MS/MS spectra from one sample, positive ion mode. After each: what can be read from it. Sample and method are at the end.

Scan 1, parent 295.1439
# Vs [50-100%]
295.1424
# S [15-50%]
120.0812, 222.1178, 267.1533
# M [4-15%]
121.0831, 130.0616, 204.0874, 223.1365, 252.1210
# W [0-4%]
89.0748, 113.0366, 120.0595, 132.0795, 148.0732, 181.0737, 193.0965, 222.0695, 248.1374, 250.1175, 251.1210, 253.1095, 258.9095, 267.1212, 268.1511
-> Tentative composition C18H19N2O2+. A better scan would help confirm this. RT = 3.6 min

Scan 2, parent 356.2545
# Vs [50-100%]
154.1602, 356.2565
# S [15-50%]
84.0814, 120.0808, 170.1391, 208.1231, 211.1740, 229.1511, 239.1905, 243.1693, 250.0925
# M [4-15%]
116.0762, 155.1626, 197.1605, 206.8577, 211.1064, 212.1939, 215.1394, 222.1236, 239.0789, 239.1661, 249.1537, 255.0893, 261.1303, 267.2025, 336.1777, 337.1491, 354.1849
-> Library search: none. No formula scored well. Small ions: 154.1602 C10H20N+, 84.0814 C5H10N+. RT = 3.6 min

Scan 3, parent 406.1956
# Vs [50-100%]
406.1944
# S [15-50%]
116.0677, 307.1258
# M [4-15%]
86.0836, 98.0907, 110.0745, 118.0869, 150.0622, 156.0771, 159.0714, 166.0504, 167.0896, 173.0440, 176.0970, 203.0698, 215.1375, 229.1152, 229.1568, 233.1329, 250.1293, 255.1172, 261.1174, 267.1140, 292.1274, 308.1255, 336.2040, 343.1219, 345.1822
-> Likely formula C18H29N3O6 ([M+Na]+, ion C18H29N3NaO6+). Another ion of the same compound would help confirm this. Estimated probability 0.88. RT = 3.6 min.
Fragment ions: 118.0869 = C5H12NO2+; 150.0622 = C5H9N3NaO+; 166.0504 = C8H8NO3+; 173.0440 = C7H9O5+; 250.1293 = C10H20NO6+ (loss of C8H9N2Na); 255.1172 = C11H20NaO5+ (loss of C7H9N3O); 267.1140 = C16H15N2O2+ (loss of C2H14NNaO4)

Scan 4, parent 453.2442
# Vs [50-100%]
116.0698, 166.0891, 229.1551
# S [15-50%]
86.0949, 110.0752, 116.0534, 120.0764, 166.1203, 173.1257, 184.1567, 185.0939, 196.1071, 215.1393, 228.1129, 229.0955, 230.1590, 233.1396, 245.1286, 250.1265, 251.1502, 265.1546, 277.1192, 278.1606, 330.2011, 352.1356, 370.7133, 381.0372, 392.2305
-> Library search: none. No formula scored well. Small ions: 116.0698 C5H10NO2+, 86.0949 C5H12N+. RT = 3.6 min

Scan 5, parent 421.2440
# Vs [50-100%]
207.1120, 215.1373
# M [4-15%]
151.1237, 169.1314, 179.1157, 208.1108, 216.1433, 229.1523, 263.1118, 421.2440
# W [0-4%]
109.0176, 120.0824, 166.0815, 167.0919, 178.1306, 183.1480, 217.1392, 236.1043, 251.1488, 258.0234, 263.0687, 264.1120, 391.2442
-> Likely formula C21H32N4O5 ([M+H]+, ion C21H33N4O5+). Class: Carboxylic acids and derivatives. Estimated probability 0.80. RT = 3.7 min.
Fragment ions: 151.1237 = C9H15N2+; 169.1314 = C9H17N2O+; 207.1120 = C11H15N2O2+; 208.1108 = C15H14N+; 215.1373 = C10H19N2O3+; 229.1523 = C11H21N2O3+ (loss of C10H12N2O2); 263.1118 = C12H15N4O3+ (loss of C9H18O2); 421.2440 = C21H33N4O5+ precursor

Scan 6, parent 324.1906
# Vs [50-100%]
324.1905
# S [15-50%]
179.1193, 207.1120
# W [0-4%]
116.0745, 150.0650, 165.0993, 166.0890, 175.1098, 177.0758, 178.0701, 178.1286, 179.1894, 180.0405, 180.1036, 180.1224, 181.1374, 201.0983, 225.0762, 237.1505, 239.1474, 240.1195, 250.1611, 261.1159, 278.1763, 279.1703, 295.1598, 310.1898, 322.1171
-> Tentative composition C16H26N3O4+. A better scan would help confirm this. Estimated probability 0.72. RT = 3.7 min.
Fragment ions: 150.0650 = C7H8N3O+ (loss of C9H18O3); 179.1193 = C10H15N2O+ (loss of C6H11NO3); 180.0405 = C7H6N3O3+ (loss of C9H20O); 180.1036 = C10H14NO2+ (loss of C6H12N2O2); 207.1120 = C11H15N2O2+ (loss of C5H11NO2); 237.1505 = C14H21O3+ (loss of C2H5N3O); 279.1703 = C15H23N2O3+ (loss of CH3NO); 324.1905 = C16H26N3O4+ precursor

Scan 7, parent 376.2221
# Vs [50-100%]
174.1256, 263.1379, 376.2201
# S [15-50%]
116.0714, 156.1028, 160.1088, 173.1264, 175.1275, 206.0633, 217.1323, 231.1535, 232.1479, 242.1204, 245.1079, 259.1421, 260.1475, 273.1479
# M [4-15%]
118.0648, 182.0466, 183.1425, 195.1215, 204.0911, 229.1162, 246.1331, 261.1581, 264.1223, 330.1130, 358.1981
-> Tentative composition C20H30N3O4+. Class: Carboxylic acids and derivatives. A better scan would help confirm this. Estimated probability 0.86. RT = 3.8 min.
Fragment ions: 116.0714 = C5H10NO2+; 118.0648 = C8H8N+; 156.1028 = C8H14NO2+; 160.1088 = C6H14N3O2+; 173.1264 = C8H17N2O2+; 217.1323 = C13H17N2O+ (loss of C7H13NO3); 229.1162 = C10H17N2O4+ (loss of C10H13N); 245.1079 = C17H13N2+ (loss of C3H17NO4); 259.1421 = C15H19N2O2+ (loss of C5H11NO2); 261.1581 = C15H21N2O2+ (loss of C5H9NO2); 263.1379 = C14H19N2O3+ (loss of C6H11NO); 264.1223 = C14H18NO4+ (loss of C6H12N2); 273.1479 = C17H21O3+ (loss of C3H9N3O); 376.2201 = C20H30N3O4+ precursor

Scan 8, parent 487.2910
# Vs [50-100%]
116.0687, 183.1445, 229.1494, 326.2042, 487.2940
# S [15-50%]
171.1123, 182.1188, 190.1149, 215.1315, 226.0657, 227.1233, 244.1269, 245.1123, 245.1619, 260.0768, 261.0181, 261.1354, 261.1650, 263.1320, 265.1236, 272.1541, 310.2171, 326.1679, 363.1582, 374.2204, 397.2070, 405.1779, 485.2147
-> Likely formula C26H38N4O5 ([M+H]+, ion C26H39N4O5+). A better scan would help confirm this. Estimated probability 0.72. RT = 3.8 min.
Fragment ions: 171.1123 = C8H15N2O2+; 182.1188 = C10H16NO2+; 244.1269 = C10H18N3O4+; 245.1123 = C10H17N2O5+; 261.1650 = C20H21+; 263.1320 = C9H19N4O5+; 265.1236 = C18H17O2+; 310.2171 = C21H28NO+ (loss of C5H11N3O4); 326.1679 = C15H24N3O5+ (loss of C11H15N); 326.2042 = C16H28N3O4+ (loss of C10H11NO); 374.2204 = C24H28N3O+ (loss of C2H11NO4); 397.2070 = C23H29N2O4+ (loss of C3H10N2O); 487.2940 = C26H39N4O5+ precursor

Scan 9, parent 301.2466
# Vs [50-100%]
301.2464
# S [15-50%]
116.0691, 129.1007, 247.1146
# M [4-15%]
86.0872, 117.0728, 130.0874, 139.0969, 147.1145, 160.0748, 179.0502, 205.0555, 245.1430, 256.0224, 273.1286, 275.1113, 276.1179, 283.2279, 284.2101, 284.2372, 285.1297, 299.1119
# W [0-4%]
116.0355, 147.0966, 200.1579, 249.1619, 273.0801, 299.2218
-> Tentative composition C16H33N2O3+. A better scan would help confirm this. RT = 3.9 min

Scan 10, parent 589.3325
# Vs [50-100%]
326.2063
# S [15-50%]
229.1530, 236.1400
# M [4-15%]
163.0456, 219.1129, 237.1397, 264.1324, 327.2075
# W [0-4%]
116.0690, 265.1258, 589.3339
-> Likely formula C29H44N6O7 ([M+H]+, ion C29H45N6O7+). Estimated probability 0.86. RT = 3.9 min.
Fragment ions: 219.1129 = C12H15N2O2+; 229.1530 = C11H21N2O3+; 236.1400 = C12H18N3O2+; 237.1397 = C16H17N2+; 589.3339 = C29H45N6O7+ precursor

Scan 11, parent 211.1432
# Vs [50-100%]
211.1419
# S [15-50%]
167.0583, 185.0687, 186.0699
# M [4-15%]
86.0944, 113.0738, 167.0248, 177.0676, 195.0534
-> Tentative composition C11H19N2O2+. A better scan would help confirm this. Some main peaks are unassigned, so the spectrum may be mixed. RT = 3.9 min

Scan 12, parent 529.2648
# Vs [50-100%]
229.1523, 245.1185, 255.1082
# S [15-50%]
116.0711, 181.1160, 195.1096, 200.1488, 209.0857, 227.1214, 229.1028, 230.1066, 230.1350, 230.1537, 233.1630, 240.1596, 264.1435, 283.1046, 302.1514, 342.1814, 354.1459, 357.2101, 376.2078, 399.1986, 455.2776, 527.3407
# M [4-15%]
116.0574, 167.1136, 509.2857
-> Tentative composition C27H37N4O7+. Another ion of the same compound would help confirm this. Estimated probability 0.64. RT = 3.9 min.
Fragment ions: 116.0711 = C5H10NO2+; 167.1136 = C4H15N4O3+; 181.1160 = C6H17N2O4+; 195.1096 = C5H15N4O4+; 209.0857 = C5H13N4O5+; 227.1214 = C7H19N2O6+; 229.1523 = C11H21N2O3+; 240.1596 = C13H22NO3+; 245.1185 = C15H17O3+; 255.1082 = C10H15N4O4+; 264.1435 = C11H22NO6+; 357.2101 = C16H29N4O5+ (loss of C11H8O2)

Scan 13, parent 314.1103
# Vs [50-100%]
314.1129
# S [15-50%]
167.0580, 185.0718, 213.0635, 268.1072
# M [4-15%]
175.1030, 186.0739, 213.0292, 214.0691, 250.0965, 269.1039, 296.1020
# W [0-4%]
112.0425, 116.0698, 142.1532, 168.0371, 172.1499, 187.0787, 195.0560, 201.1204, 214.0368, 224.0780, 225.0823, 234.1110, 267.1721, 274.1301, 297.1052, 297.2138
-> Likely formula C16H15N3O4 ([M+H]+, ion C16H16N3O4+). A better scan would help confirm this. Estimated probability 0.73. RT = 4.0 min.
Fragment ions: 116.0698 = C5H10NO2+ (loss of C11H6N2O2); 185.0718 = C11H9N2O+ (loss of C5H7NO3); 195.0560 = C12H7N2O+ (loss of C4H9NO3); 213.0635 = C12H9N2O2+ (loss of C4H7NO2); 250.0965 = C15H12N3O+ (loss of CH2O2 + H2O); 268.1072 = C15H14N3O2+ (loss of CH2O2); 296.1020 = C16H14N3O3+ (loss of H2O); 314.1129 = C16H16N3O4+ precursor

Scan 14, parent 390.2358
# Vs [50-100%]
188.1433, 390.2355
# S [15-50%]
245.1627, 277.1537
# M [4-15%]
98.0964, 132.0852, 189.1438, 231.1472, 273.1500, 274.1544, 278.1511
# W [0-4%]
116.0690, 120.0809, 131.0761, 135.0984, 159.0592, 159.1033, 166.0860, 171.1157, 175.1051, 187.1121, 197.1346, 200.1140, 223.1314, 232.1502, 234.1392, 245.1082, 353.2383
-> Tentative composition C21H32N3O4+. A better scan would help confirm this. Estimated probability 0.76. RT = 4.0 min.
Fragment ions: 98.0964 = C6H12N+; 120.0809 = C8H10N+; 166.0860 = C9H12NO2+; 171.1157 = C13H15+; 188.1433 = C13H18N+; 197.1346 = C15H17+ (loss of C6H15N3O4); 223.1314 = C13H19O3+ (loss of C8H13N3O); 231.1472 = C14H19N2O+ (loss of C7H13NO3); 245.1627 = C15H21N2O+ (loss of C6H11NO3); 273.1500 = C17H21O3+ (loss of C4H11N3O); 277.1537 = C15H21N2O3+ (loss of C6H11NO); 390.2355 = C21H32N3O4+ precursor

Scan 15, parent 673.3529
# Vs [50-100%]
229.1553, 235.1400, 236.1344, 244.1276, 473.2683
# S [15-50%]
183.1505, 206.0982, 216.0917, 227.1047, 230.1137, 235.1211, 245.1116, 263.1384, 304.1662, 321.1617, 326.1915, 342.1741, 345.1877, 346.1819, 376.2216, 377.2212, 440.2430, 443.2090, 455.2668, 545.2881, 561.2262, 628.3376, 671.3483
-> Tentative composition C31H50N6NaO9+. Another ion of the same compound would help confirm this. Estimated probability 0.63. RT = 4.0 min.
Fragment ions: 183.1505 = C10H19N2O+; 206.0982 = C15H12N+; 561.2262 = C23H34N6NaO9+ (loss of C8H16); 628.3376 = C30H47N5NaO8+ (loss of CH3NO)

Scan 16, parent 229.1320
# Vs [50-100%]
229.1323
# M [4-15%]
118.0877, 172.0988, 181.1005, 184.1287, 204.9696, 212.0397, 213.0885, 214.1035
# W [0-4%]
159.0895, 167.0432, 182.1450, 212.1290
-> The ion is C14H17N2O+. A better scan would help confirm this. RT = 4.1 min

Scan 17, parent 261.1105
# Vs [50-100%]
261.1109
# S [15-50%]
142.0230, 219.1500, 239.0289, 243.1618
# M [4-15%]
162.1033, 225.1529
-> Tentative composition C15H17O4+. A better scan would help confirm this. RT = 4.2 min

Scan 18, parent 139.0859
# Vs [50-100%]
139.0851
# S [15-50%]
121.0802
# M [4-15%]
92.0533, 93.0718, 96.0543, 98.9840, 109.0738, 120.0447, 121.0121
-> The ion is C7H11N2O+. A better scan would help confirm this. RT = 4.3 min

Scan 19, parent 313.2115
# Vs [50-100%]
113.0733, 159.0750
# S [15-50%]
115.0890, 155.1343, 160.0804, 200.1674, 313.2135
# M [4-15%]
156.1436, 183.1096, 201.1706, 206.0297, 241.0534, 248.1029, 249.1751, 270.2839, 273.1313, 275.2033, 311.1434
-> Tentative composition C16H29N2O4+. Another ion of the same compound would help confirm this. Some main peaks are unassigned, so the spectrum may be mixed. RT = 4.3 min

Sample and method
Organism: Staphylococcus epidermidis
Mass spectrometer: maXis
Preparation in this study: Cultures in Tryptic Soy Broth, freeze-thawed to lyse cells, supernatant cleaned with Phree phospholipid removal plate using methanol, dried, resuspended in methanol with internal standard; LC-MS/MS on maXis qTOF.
Medium: Tryptic Soy Broth
Extract: methanol
Setting: healthy human skin isolate
Material: bacterial culture supernatant extract
Title: Staphylococcus healthy skin isolates
